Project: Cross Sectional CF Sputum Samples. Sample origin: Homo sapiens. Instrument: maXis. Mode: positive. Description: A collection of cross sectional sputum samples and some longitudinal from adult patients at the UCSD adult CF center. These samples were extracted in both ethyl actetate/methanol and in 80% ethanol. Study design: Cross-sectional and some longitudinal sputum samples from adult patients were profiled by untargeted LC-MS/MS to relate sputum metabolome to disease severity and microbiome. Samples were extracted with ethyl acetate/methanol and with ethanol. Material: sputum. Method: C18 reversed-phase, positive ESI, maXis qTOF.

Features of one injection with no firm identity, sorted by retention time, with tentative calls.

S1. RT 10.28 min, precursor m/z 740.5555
86.095 (11)
146.980 (20)
164.009 (8)
184.073 (100) = C5H15NO4P+
185.078 (8)
216.923 (6)
228.140 (6) = C15H18NO+
247.054 (6)
279.267 (13) = C19H35O+
282.278 (7) = C18H36NO+
288.947 (6)
307.280 (6)
535.507 (10) = C35H67O3+
603.530 (7)
605.406 (16)
679.465 (8)
681.478 (8)
682.483 (6) = C38H69NO7P+ (C4H10 lost)
-> Tentative composition C42H79NO7P+. Class: Glycerophospholipids.

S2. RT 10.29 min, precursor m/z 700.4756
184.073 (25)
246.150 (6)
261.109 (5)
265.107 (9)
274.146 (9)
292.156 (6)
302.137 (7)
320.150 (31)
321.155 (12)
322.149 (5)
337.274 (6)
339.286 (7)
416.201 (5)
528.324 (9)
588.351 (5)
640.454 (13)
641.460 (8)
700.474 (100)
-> Precursor loses C2H4O2 to 640.454. No confident formula. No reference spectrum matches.

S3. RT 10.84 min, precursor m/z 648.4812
166.172 (11)
190.125 (11)
191.120 (14)
218.921 (10)
221.126 (10)
252.269 (11) = C17H34N+
264.269 (100) = C18H34N+
265.139 (9)
265.271 (13)
282.278 (29) = C18H36NO+
286.143 (13) = C17H20NO3+
304.154 (13) = C17H22NO4+
322.161 (14)
360.178 (9)
378.230 (13) = C21H32NO5+
490.348 (14)
602.625 (12)
632.625 (12)
-> Tentative composition C38H66NO7+.

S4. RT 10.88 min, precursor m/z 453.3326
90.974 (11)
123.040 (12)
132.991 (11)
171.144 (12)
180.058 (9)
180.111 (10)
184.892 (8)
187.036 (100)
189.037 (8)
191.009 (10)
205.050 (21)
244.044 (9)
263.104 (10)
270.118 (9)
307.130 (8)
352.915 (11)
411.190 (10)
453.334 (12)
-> Tentative composition C30H45O3+. A better scan would help confirm this. Much of the strong signal is not assigned to this ion.

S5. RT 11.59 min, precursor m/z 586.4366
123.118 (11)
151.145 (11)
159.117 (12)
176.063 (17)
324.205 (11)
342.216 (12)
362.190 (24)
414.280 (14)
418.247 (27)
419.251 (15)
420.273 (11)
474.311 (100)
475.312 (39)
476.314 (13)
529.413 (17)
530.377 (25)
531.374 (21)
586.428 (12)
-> Precursor loses C4H8 to 530.377. Fragments with one fitting formula: 159.117 C12H15+, 123.118 C9H15+. No confident formula. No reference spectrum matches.

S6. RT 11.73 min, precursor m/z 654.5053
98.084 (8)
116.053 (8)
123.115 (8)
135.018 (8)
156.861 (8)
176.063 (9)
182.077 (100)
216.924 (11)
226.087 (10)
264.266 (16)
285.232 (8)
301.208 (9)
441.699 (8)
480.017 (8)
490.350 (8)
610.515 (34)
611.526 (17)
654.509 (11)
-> Precursor loses CO2 to 610.515. No confident formula. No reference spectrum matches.

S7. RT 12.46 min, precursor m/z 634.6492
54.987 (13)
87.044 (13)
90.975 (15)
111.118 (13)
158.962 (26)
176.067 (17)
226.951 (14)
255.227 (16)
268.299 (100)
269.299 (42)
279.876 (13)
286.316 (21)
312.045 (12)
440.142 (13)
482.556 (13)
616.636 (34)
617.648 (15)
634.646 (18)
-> Tentative composition C42H84NO2+. Much of the strong signal is not assigned to this ion.

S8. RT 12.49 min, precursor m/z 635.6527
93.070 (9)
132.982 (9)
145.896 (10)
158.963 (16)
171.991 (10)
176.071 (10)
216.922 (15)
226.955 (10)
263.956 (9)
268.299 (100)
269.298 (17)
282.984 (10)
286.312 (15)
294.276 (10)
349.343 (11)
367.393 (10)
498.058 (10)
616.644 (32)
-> Tentative composition C42H84NO2+. The selected precursor is its M+1 isotope peak.

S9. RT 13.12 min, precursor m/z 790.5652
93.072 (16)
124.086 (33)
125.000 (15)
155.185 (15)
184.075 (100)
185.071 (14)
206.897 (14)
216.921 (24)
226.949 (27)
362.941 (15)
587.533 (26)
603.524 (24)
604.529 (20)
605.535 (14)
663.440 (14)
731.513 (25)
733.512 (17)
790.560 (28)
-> Tentative composition C44H82NNaO7P+. Another ion of the same compound would help confirm this.

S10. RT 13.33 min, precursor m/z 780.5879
146.983 (17)
184.073 (100) = C5H15NO4P+
185.132 (15) = C14H17+
217.036 (16) = C11H7NO4+•
217.194 (14) = C16H25+
269.229 (14)
332.026 (13)
361.272 (28) = C23H37O3+
361.318 (16)
362.273 (20)
362.930 (14)
387.290 (20) = C25H39O3+
389.305 (22) = C25H41O3+
392.294 (13)
400.856 (14)
421.317 (19)
586.550 (14)
599.501 (21) = C39H67O4+
-> Tentative composition C45H83NO7P+.
